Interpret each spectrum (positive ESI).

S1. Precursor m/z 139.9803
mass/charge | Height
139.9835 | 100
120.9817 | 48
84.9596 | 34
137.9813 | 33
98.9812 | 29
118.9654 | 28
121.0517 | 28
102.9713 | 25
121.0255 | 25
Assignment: Reads as inorganic or metal-containing ion. A better scan would help confirm this. (p = 0.58). Retention 1.7 min.

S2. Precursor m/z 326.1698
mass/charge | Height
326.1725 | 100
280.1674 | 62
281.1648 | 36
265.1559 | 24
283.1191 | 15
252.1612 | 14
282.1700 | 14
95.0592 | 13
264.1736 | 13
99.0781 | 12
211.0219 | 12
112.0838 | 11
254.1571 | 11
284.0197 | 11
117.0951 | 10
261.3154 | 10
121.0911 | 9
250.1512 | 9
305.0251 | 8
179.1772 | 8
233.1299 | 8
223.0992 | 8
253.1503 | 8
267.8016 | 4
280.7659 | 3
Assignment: Best ion formula, uncertain: C15H24N3O5+. A better scan would help confirm this. Retention 2.2 min.

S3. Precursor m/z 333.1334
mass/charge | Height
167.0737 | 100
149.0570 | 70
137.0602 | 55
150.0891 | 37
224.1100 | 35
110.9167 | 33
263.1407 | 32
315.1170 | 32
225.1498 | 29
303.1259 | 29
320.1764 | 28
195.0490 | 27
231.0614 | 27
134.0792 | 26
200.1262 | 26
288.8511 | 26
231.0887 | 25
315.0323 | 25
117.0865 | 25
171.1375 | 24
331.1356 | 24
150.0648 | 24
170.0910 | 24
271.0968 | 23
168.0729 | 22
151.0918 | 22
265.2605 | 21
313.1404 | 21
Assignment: Best ion formula, uncertain: C18H21O6+. A better scan would help confirm this. Much of the strong signal is not assigned to this ion. Retention 2.2 min.

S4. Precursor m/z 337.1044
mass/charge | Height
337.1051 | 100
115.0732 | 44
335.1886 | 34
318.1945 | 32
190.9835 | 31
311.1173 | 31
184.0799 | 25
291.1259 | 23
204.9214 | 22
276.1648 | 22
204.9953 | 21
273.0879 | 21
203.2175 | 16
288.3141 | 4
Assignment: Composition C18H18NaO5+; not identified further. This ion alone may not settle the call. Much of the strong signal is not assigned to this ion. Retention 1.7 min.

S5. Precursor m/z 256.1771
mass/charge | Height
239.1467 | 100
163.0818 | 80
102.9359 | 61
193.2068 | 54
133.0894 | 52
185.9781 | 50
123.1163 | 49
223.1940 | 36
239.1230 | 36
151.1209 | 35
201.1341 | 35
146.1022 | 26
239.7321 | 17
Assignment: Composition C10H26NO6+; not identified further. A better scan would help confirm this. Much of the strong signal is not assigned to this ion. Retention 1.8 min.

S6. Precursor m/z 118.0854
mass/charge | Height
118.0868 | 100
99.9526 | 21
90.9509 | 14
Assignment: Best ion formula, uncertain: C5H12NO2+. A better scan would help confirm this. Retention 1.8 min.

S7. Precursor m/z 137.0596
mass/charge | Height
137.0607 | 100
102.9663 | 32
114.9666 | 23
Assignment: Best ion formula, uncertain: C8H9O2+. A better scan would help confirm this. Retention 2.3 min.

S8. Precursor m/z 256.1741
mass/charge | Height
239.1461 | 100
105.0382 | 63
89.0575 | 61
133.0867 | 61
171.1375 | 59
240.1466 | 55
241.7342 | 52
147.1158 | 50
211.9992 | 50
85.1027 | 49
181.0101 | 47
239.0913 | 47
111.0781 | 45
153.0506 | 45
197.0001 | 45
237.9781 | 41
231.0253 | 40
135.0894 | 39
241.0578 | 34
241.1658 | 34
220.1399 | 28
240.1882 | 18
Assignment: Composition C10H26NO6+; not identified further. A better scan would help confirm this. Much of the strong signal is not assigned to this ion. Retention 1.9 min.

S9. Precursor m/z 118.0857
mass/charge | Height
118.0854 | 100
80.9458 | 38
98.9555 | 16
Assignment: Best ion formula, uncertain: C5H12NO2+. A better scan would help confirm this. Retention 2.0 min.

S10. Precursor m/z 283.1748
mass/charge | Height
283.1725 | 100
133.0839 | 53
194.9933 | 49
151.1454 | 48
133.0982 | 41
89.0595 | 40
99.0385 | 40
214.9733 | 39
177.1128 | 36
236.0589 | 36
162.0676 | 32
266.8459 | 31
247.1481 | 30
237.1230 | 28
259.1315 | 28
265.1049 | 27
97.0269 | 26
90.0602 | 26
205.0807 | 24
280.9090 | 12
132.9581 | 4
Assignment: Best ion formula, uncertain: C12H27O7+. Much of the strong signal is not assigned to this ion. Retention 2.2 min.

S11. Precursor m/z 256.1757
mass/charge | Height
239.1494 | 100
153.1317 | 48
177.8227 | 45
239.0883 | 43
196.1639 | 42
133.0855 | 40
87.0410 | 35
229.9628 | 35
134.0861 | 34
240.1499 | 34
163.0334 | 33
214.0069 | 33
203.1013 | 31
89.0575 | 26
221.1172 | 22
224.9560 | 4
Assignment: Composition C10H26NO6+; not identified further. A better scan would help confirm this. Much of the strong signal is not assigned to this ion. Retention 1.9 min.

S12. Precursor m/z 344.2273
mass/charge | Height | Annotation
327.2015 | 100 | C14H31O8+
185.0795 | 34 | C9H13O4+
344.2255 | 28 | C14H34NO8+ (precursor)
133.0848 | 27 | C6H13O3+ (piece *CCOCCOCCO)
163.0751 | 22 | C10H11O2+
89.0589 | 15 | C4H9O2+ (piece *CCOCCO)
250.0602 | 11 | 
184.1015 | 10 | 
283.1765 | 10 | C12H27O7+ (piece *OCCOCCOCCOCCOCCOCCO)
170.0858 | 9 | 
136.0731 | 8 | 
223.1527 | 8 | C10H23O5+ (piece *CCOCCOCCOCCOCCO)
214.1232 | 8 | 
151.0356 | 8 | 
153.0579 | 8 | 
189.0325 | 8 | 
221.1409 | 8 | 
178.1144 | 8 | 
137.1047 | 7 | 
199.0534 | 7 | 
324.1548 | 7 | 
86.0940 | 7 | 
177.1106 | 7 | C8H17O4+ (piece *CCOCCOCCOCCO)
185.1184 | 7 | C10H17O3+
203.9976 | 7 | 
329.2175 | 7 | 
170.0599 | 7 | 
186.1165 | 7 | 
Assignment: heptaethylene glycol, OCCOCCOCCOCCOCCOCCOCCO; C14H30O8, [M+NH4]+. No standard was run. Class: Organooxygen compounds. A better scan would help confirm this. (p = 0.91). Retention 2.3 min.
Structure candidates for C14H30O8 [M+NH4]+, most likely first: heptaethylene glycol, OCCOCCOCCOCCOCCOCCOCCO: 91% | other: 9%

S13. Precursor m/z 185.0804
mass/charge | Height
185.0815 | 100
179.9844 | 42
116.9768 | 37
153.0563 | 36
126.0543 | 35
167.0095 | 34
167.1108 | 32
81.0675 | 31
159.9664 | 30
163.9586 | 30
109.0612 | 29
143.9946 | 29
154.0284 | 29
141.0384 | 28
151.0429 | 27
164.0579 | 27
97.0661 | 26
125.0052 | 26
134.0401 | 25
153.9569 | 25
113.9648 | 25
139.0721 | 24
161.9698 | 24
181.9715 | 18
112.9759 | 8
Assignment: Best ion formula, uncertain: C9H13O4+. A better scan would help confirm this. Much of the strong signal is not assigned to this ion. Retention 2.2 min.

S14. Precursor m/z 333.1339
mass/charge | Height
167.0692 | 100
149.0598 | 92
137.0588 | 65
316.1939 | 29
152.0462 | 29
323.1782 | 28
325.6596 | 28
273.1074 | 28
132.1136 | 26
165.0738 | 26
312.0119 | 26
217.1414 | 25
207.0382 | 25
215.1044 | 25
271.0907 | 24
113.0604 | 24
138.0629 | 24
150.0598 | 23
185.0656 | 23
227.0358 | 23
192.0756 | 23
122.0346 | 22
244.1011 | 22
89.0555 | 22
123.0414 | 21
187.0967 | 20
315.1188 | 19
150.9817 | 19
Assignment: Composition C18H21O6+; not identified further. Much of the strong signal is not assigned to this ion. Retention 2.2 min.

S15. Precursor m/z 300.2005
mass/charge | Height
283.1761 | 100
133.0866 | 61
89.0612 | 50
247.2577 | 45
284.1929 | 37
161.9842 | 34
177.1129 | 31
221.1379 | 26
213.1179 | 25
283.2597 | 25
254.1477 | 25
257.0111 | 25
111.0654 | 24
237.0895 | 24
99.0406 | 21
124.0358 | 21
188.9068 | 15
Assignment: Composition C12H30NO7+; not identified further. A better scan would help confirm this. Much of the strong signal is not assigned to this ion. Retention 2.0 min.

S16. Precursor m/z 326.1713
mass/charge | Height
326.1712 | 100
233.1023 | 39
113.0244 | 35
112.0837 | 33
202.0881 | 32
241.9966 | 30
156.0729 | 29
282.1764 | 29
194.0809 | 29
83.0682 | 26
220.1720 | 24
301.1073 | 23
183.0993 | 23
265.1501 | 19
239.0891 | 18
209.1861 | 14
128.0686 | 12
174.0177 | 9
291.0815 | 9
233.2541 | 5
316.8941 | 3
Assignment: Best ion formula, uncertain: C15H24N3O5+. A better scan would help confirm this. Retention 2.1 min.

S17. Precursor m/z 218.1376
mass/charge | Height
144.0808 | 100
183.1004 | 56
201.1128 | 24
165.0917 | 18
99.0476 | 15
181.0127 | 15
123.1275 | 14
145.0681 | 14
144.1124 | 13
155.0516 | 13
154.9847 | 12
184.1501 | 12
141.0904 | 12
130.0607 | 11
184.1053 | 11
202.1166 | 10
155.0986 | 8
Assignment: Best ion formula, uncertain: C10H20NO4+. Retention 2.0 min.

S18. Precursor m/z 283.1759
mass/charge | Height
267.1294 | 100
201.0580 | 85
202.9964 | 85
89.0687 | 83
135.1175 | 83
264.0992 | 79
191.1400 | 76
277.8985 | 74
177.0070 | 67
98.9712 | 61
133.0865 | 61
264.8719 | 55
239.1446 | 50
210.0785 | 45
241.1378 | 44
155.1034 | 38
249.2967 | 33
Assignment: Composition C12H27O7+; not identified further. A better scan would help confirm this. Much of the strong signal is not assigned to this ion. Retention 2.1 min.

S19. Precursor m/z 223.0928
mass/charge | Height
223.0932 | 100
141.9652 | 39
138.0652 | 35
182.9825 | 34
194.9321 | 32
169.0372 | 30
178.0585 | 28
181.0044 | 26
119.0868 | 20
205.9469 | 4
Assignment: Best ion formula, uncertain: C10H16NaO4+. This ion alone may not settle the call. Retention 2.1 min.

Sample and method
Sample origin: Homo sapiens
Acquired on: maXis
Study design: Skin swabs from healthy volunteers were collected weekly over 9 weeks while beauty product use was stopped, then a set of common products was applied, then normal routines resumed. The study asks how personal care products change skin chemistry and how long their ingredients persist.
Material: skin swab, Foot
Treatment: personal products resumed
Clinical group: healthy
Time: week 9
Method: C18 positive ESI, maXis Q-TOF
Study: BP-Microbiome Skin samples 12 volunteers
